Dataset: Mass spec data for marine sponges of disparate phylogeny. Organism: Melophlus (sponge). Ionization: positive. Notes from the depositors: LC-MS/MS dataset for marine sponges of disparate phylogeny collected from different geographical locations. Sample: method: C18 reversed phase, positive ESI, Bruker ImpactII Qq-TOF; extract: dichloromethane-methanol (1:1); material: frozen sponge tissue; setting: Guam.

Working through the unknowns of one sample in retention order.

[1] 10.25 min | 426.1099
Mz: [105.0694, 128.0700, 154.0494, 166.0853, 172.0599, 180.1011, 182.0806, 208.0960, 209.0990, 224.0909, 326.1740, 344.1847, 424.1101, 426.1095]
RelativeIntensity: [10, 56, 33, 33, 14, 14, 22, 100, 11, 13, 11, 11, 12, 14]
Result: Tentative formulas, best first: C21H20N3O5S+, score 0.22. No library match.

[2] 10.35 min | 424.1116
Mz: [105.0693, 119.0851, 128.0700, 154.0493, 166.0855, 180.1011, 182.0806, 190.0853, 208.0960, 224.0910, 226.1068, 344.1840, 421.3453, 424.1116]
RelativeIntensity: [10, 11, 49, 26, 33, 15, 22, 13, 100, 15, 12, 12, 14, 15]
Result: Tentative formulas, best first: C21H18N3O7+, score 0.24; C19H19N3NaO7+, score 0.15; C20H27BrNO4+, score 0.08. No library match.

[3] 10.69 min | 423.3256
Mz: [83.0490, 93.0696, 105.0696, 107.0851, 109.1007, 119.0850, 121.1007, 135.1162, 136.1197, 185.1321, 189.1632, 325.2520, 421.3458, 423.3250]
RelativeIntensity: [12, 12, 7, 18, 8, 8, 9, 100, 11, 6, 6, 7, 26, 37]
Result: C29H43O2+; most likely C29H42O2 as [M+H]+. No structure assigned. Confidence 0.87.

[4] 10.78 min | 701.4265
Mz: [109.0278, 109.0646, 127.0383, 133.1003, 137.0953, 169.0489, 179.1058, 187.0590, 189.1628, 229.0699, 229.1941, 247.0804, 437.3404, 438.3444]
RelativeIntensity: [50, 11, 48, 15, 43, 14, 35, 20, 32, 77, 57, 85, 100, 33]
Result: C40H61O10+; most likely C40H60O10 as [M+H]+. No structure assigned. Confidence 0.87.

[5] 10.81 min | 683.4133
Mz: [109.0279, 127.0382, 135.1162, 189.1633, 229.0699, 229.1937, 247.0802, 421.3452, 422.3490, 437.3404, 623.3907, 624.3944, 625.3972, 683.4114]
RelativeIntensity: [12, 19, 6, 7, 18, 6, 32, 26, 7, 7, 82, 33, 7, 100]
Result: Neutral losses: C2H4O2 to 623.3907. C38H60NaO9+; most likely C38H60O9 as [M+Na]+. No structure assigned. Confidence 0.83.

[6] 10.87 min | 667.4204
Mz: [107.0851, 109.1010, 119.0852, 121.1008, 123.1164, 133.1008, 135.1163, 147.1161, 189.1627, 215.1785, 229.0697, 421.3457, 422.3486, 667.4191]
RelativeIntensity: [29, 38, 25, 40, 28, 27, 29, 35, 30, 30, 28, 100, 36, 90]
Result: Tentative formulas, best first: C40H59O8+, score 0.15. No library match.

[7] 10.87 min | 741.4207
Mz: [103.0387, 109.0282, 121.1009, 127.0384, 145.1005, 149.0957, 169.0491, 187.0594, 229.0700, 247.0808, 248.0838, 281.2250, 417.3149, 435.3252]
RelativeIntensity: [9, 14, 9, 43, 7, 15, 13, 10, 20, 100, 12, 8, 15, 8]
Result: Neutral losses: C12H20O10 to 417.3149. Low-mass fragments fit 103.0387 C4H7O3+. Tentative formulas, best first: C42H61O11+, score 0.15. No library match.

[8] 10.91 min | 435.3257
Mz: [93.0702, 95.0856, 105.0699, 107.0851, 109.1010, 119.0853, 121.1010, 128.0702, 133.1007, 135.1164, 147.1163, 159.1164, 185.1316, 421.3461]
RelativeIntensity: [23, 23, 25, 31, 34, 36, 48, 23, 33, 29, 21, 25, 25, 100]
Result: Best ion formula, uncertain: C30H43O2+. Confidence 0.79.

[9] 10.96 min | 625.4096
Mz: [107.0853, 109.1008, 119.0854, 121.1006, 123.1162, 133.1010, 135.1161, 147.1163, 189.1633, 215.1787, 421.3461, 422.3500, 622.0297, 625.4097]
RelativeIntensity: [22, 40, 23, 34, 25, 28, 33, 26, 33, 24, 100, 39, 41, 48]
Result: Assigned ions: 421.3461 C30H45O+, 121.1006 C9H13+, 109.1008 C8H13+. Best ion formula, uncertain: C38H57O7+. Confidence 0.78.

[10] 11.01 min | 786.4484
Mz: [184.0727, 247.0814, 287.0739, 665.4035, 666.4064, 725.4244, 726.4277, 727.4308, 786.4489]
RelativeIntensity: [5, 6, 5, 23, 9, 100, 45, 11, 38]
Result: C42H66NaO12+; most likely C42H66O12 as [M+Na]+. No structure assigned. The selected precursor is its M+1 isotope peak. Confidence 0.88.

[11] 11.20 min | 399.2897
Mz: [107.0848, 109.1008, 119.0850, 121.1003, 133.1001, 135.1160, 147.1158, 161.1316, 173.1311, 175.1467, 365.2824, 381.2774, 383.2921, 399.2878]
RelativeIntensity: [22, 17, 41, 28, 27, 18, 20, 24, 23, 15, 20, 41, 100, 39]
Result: Neutral losses: H2O to 381.2774. Ion formula C26H39O3+; adduct and structure open. Confidence 1.00.

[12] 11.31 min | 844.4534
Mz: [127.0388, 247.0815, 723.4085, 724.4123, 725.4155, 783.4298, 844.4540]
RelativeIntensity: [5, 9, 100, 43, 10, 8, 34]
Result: C44H68NaO14+; most likely C44H68O14 as [M+Na]+. No structure assigned. Class: Prenol lipids. The selected precursor is its M+1 isotope peak. Confidence 0.89.

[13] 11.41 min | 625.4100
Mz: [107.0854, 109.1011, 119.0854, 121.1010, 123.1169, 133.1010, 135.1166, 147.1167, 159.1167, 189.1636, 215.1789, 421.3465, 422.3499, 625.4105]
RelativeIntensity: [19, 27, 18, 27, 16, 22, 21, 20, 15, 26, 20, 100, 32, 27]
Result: Best ion formula, uncertain: C38H57O7+. Confidence 0.78.

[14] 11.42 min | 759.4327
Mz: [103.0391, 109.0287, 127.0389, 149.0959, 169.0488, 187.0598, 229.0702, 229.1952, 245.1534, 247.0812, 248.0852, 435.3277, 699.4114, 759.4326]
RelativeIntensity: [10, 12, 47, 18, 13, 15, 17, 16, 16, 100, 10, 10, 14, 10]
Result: Neutral losses: C2H4O2 to 699.4114, C12H20O10 to 435.3277. Best ion formula, uncertain: C42H63O12+. A better scan would help confirm this. Confidence 0.78.

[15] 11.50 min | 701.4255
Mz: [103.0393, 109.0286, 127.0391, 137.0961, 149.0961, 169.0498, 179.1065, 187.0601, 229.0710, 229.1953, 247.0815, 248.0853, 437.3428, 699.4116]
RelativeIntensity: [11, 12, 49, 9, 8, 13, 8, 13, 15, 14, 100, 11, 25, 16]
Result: Main product ions: 247.0815 C10H15O7+, 229.1953 C17H25+, 229.0710 C10H13O6+, 187.0601 C8H11O5+, 169.0498 C8H9O4+, 127.0391 C6H7O3+. C40H61O10+; most likely C40H60O10 as [M+H]+. No structure assigned. Confidence 0.86.

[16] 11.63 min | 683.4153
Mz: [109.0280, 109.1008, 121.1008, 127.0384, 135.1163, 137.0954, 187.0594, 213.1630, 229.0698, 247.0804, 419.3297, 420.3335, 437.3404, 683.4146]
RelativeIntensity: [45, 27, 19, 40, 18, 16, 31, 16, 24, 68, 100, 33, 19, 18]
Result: Best ion formula, uncertain: C40H59O9+. Confidence 0.87.

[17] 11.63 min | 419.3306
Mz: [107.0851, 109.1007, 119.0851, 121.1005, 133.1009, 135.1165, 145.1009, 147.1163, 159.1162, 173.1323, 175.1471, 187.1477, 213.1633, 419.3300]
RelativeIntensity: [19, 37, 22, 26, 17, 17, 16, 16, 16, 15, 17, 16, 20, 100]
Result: Best ion formula, uncertain: C30H43O+. Confidence 0.76.

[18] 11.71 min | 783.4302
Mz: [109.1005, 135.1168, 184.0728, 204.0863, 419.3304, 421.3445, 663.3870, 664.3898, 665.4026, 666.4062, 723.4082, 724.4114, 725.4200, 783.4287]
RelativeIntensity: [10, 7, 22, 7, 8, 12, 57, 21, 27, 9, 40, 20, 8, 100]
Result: Neutral losses: C2H4O2 to 723.4082. Low-mass fragments fit 135.1168 C10H15+. Formula: undetermined. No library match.

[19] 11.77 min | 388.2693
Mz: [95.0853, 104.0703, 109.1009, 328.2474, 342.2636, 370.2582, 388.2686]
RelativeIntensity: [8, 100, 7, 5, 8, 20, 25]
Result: Neutral losses: H2O to 370.2582. Best ion formula, uncertain: C20H38NO6+. Confidence 0.68.

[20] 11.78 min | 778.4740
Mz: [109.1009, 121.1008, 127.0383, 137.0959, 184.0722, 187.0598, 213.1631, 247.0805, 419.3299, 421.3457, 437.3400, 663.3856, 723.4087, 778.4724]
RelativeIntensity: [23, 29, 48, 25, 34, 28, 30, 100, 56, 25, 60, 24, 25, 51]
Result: Formula: undetermined. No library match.

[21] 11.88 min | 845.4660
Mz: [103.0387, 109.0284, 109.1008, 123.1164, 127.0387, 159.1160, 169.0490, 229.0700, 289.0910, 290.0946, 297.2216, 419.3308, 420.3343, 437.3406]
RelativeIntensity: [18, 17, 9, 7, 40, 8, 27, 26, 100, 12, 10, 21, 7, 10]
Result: Main product ions: 289.0910 C12H17O8+, 127.0387 C6H7O3+. Best ion formula, uncertain: C46H69O14+. Confidence 0.78.

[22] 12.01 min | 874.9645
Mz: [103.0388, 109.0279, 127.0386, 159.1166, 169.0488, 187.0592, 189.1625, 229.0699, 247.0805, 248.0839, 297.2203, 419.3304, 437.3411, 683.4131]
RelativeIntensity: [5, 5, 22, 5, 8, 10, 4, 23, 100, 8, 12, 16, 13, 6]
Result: Low-mass fragments fit 159.1166 C12H15+, 103.0388 C4H7O3+. Formula: undetermined. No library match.

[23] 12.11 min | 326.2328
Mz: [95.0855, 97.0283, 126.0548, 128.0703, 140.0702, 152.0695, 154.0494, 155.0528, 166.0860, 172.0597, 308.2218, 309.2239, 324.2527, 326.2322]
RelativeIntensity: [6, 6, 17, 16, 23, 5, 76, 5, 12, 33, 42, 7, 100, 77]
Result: Neutral losses: H2O to 308.2218. Main product ions: 308.2218 C18H30NO3+, 172.0597 C7H10NO4+, 166.0860 C9H12NO2+, 154.0494 C7H8NO3+, 140.0702 C7H10NO2+, 128.0703 C6H10NO2+. C18H32NO4+; most likely C18H31NO4 as [M+H]+. No structure assigned. Confidence 0.94.

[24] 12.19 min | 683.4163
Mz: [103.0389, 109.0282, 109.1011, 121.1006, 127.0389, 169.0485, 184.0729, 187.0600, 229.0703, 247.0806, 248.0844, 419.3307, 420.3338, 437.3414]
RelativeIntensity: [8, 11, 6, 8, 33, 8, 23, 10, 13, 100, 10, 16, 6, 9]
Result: Fragment formulas: 419.3307 C30H43O+, 247.0806 C10H15O7+, 127.0389 C6H7O3+. Best ion formula, uncertain: C40H59O9+. Confidence 0.87.

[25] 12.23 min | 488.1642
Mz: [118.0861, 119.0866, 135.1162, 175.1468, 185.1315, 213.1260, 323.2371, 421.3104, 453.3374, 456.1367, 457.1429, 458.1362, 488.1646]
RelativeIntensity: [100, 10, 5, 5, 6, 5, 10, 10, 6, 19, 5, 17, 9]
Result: Neutral losses: CH4O to 456.1367. Low-mass fragments fit 118.0861 C5H12NO2+. Formula: undetermined. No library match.

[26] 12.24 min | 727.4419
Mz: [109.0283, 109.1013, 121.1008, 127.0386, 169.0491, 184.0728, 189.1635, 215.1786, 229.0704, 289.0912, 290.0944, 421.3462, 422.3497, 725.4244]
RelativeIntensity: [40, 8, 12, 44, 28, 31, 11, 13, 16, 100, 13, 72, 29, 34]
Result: Low-mass fragments fit 109.1013 C8H13+. Tentative formulas, best first: C42H63O10+, score 0.46. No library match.

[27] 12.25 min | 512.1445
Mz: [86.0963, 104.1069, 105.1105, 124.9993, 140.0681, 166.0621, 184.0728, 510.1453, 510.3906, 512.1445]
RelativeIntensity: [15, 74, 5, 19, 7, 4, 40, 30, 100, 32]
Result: Low-mass fragments fit 104.1069 C5H14NO+, 86.0963 C5H12N+. Often a marker: 104.1069 (choline); isomers are possible. Formula: undetermined. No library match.

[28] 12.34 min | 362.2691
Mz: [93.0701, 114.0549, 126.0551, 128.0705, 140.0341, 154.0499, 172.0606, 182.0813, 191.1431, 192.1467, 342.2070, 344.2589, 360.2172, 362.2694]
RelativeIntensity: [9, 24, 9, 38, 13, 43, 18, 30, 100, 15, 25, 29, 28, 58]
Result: Neutral losses: H2O to 344.2589. C22H36NO3+; most likely C22H35NO3 as [M+H]+. No structure assigned. Confidence 0.85.

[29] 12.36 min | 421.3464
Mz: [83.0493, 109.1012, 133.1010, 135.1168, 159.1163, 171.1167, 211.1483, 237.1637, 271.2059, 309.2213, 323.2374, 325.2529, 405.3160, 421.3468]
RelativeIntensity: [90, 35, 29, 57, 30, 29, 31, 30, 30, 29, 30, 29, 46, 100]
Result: Best ion formula, uncertain: C30H45O+. Confidence 0.60.
Structure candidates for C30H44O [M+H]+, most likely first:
0.20 Cc1cccc(C)c1CC(C)C1CCC2C3CC=C4CC(O)CCC4(C)C3CCC12C
0.80 not listed
